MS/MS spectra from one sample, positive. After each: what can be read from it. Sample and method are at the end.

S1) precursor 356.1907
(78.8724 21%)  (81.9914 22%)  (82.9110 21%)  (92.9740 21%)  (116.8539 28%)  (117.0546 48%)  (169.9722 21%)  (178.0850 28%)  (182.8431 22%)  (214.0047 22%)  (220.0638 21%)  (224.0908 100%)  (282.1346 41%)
Ion formula probably C14H30NO9+. This scan alone may not settle the call. Elutes at 2.7 min.

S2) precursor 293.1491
(70.0646 1%)(C4H8N+)  (130.0856 14%)(C6H12NO2+)  (136.0750 5%)(C8H10NO+)  (169.0963 2%)(C8H13N2O2+)  (213.0867 1%)(C9H13N2O4+ (loss of C6H8))  (214.0950 1%)  (231.1147 1%)  (233.0957 1%)  (233.1297 1%)  (234.1129 1%)  (243.1113 2%)(C14H15N2O2+ (loss of CH6O2))  (245.0590 1%)  (247.1124 2%)  (247.1438 1%)(C14H19N2O2+ (loss of CH2O2))  (248.0910 1%)(C13H14NO4+ (loss of C2H7N))  (248.1269 2%)(C14H18NO3+ (loss of CH3NO))  (249.1230 2%)(C13H17N2O3+ (loss of C2H4O))  (249.1577 1%)  (258.0742 1%)  (261.0868 2%)  (261.1221 4%)(C14H17N2O3+ (loss of CH4O))  (265.1205 1%)  (265.1503 1%)  (275.1067 9%)  (275.1388 13%)(C15H19N2O3+ (loss of H2O))  (276.0853 2%)  (276.1209 2%)  (293.1499 100%)(precursor)
Ion formula probably C15H21N2O4+. Confidence 0.84. Elutes at 2.8 min.

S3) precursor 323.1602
(206.1174 1%)(C12H16NO2+)  (234.1110 1%)(C13H16NO3+ (loss of C3H7NO2))  (237.1223 6%)(C12H17N2O3+ (loss of C4H6O2))  (245.0902 1%)(C13H13N2O3+ (loss of C3H10O2))  (247.1446 1%)  (249.1251 1%)  (261.1231 1%)(C14H17N2O3+ (loss of C2H6O2))  (261.1584 1%)(C15H21N2O2+ (loss of CH2O3))  (262.1060 1%)(C14H16NO4+ (loss of C2H7NO))  (263.1022 2%)(C13H15N2O4+ (loss of C3H8O))  (263.1388 1%)(C14H19N2O3+ (loss of C2H4O2))  (273.1221 1%)(C15H17N2O3+ (loss of CH6O2))  (277.1182 3%)  (277.1544 1%)(C15H21N2O3+ (loss of CH2O2))  (278.1018 1%)(C14H16NO5+ (loss of C2H7N))  (279.1359 1%)  (279.1691 1%)(C15H23N2O3+ (loss of CO2))  (281.1127 1%)(C13H17N2O5+ (loss of C3H6))  (287.1019 1%)  (287.1384 1%)(C16H19N2O3+ (loss of 2 H2O))  (291.0990 2%)  (291.1322 3%)(C15H19N2O4+ (loss of CH4O))  (295.1288 1%)  (305.1129 6%)  (305.1487 12%)(C16H21N2O4+ (loss of H2O))  (306.0958 1%)  (306.1326 1%)(C16H20NO5+ (loss of NH3))  (323.1607 100%)(precursor)
Ion formula probably C16H23N2O5+. Confidence 0.59. Elutes at 2.8 min.

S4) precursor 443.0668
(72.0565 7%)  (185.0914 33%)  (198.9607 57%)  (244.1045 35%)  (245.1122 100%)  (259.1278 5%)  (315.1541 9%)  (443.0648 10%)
Candidate ion formulas, none certain: C18H20ClN2O7S+ (91% of fragment height). Elutes at 2.9 min.

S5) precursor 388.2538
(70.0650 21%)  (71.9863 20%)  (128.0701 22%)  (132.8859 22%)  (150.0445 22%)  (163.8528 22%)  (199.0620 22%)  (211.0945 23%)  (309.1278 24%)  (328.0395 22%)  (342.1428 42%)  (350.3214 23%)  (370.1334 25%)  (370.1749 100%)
Ion formula probably C16H38NO9+. This scan alone may not settle the call. Elutes at 2.9 min.

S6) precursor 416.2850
(84.0805 4%)  (86.0963 6%)  (89.0592 68%)(C4H9O2+)  (107.0700 5%)(C4H11O3+)  (130.0861 4%)  (133.0853 100%)(C6H13O3+)  (177.1115 29%)(C8H17O4+)  (275.1606 5%)  (283.1743 5%)(C12H27O7+)  (303.1556 5%)  (327.1996 4%)(C14H31O8+ (loss of C4H11NO))  (335.1108 4%)  (356.1213 5%)  (370.1382 6%)  (371.2265 19%)(C16H35O9+ (loss of C2H7N))  (372.1875 4%)  (380.1288 5%)  (381.1152 5%)  (398.1243 10%)  (398.1735 12%)
C18H42NO9+; most likely C18H38O9 as [M+NH4]+. No structure assigned. Likely class: Organooxygen compounds. Confidence 0.90. Elutes at 2.9 min.

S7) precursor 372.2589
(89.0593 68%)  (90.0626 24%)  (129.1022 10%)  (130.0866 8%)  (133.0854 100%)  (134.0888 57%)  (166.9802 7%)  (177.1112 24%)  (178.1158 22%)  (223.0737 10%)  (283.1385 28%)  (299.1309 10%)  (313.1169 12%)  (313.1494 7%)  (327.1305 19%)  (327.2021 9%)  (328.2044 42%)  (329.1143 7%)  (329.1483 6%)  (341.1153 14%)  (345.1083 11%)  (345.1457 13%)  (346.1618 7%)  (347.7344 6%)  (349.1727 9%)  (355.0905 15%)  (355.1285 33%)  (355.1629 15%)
[M+NH4]+ of C16H34O8; best candidate, uncertain: CCOCCOCCOCCOCCOCCOCCOCCO. Some main peaks are unassigned, so the spectrum may be mixed. Elutes at 3.0 min.

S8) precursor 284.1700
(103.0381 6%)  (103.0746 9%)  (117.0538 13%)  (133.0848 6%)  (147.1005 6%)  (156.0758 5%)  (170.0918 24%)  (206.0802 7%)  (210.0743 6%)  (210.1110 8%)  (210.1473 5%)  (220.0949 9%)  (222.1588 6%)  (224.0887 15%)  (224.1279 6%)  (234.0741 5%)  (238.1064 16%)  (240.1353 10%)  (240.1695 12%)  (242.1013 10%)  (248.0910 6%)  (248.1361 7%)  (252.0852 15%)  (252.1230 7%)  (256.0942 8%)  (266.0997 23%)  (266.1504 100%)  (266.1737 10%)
The ion is C11H26NO7+. This scan alone may not settle the call. Elutes at 3.0 min.

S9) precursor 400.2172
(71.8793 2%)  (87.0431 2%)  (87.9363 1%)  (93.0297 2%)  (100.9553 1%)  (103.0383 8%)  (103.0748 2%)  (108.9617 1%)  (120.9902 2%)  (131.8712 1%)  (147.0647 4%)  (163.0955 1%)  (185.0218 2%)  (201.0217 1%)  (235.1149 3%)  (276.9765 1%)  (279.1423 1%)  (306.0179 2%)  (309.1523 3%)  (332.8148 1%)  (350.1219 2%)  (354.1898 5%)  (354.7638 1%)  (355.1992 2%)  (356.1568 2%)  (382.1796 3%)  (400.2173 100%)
The ion is C16H34NO10+. This scan alone may not settle the call. Elutes at 3.1 min.

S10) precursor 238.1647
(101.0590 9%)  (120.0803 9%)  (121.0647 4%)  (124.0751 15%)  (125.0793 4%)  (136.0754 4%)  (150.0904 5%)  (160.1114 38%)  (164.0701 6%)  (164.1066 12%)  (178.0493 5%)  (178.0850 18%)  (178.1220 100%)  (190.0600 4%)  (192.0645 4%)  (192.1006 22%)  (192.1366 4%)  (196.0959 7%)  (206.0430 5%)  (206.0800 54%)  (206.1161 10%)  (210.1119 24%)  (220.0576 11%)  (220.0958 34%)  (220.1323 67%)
No confident match or formula. Elutes at 3.1 min.

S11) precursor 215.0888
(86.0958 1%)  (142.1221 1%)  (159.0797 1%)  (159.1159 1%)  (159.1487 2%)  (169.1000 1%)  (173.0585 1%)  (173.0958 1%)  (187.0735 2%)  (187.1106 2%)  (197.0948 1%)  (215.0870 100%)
Reads as calcium adduct ion (CaC8H19N2S+). Confidence 0.52. Elutes at 3.1 min.

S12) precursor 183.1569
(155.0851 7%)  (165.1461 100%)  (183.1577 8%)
Mass differences fit H2O to 165.1461. Elutes at 3.1 min.

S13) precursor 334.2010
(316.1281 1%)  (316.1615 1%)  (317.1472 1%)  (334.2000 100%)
The ion is C19H28NO4+. This scan alone may not settle the call. Elutes at 3.1 min.

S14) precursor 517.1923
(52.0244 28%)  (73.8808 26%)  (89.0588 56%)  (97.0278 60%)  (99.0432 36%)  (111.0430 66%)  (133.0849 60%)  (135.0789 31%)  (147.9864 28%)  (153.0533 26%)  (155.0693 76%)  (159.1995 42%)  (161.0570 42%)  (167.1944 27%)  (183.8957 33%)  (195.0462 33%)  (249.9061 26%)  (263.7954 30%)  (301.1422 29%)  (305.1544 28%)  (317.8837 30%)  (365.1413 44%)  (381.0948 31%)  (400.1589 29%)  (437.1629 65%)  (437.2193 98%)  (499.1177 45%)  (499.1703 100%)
By mass alone: 155.0693 C8H11O3+, 133.0849 C6H13O3+, 99.0432 C5H7O2+, 97.0278 C5H5O2+. Commonly read as 133.0849 (polyethylene glycol unit), though other structures fit. Elutes at 3.2 min.

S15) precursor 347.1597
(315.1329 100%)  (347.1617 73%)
Candidate ion formulas, none certain: C18H23N2O5+ (69% of fragment height). Top candidate: [M+H]+ of C18H22N2O5. Mass differences fit CH4O to 315.1329. Elutes at 3.2 min.

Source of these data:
Source given for the study: environmental samples
Mass spectrometer: LTQ Orbitrap Elite
Sample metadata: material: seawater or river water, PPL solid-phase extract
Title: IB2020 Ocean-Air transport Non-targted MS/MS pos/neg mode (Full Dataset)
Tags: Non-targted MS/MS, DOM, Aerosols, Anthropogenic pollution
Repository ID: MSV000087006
